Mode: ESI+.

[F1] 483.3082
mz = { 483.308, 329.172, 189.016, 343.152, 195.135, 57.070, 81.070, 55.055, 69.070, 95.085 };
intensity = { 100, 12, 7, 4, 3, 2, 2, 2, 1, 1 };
Ranked ion formulas (unconfirmed): C28H44NaO5+, score 0.11. Fragments with one fitting formula: 95.085 C7H11+, 81.070 C6H9+, 69.070 C5H9+, 57.070 C4H9+, 55.055 C4H7+. Retention time: 3.6 min.

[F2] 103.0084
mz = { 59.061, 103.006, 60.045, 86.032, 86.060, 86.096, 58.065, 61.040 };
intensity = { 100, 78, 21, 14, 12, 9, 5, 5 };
Unassigned. Retention time: 3.6 min.

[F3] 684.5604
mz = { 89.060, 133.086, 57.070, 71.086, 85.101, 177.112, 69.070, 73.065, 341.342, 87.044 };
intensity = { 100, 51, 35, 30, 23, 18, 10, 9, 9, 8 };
[M+NH4]+ of C36H74O10; a weak lead is CCCCCCCCCCCCCCCCCCOCCOCCOCCOCCOCCOCCOCCOCCOCCO or something close to it. Retention time: 3.6 min.
Candidates for C36H74O10 [M+NH4]+, with the chance of each: CCCCCCCCCCCCCCCCCCOCCOCCOCCOCCOCCOCCOCCOCCOCCO (0.55); not listed (0.45)
Assigned peaks: 341.342 C22H45O2+; 87.044 C4H7O2+; 85.101 C6H13+; 73.065 C4H9O+; 71.086 C5H11+; 69.070 C5H9+; 57.070 C4H9+

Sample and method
Acquired on: Q Exactive
Run type: blank
Method: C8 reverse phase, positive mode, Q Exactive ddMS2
Title: Mice GIMap Small-Intestine Positive
MassIVE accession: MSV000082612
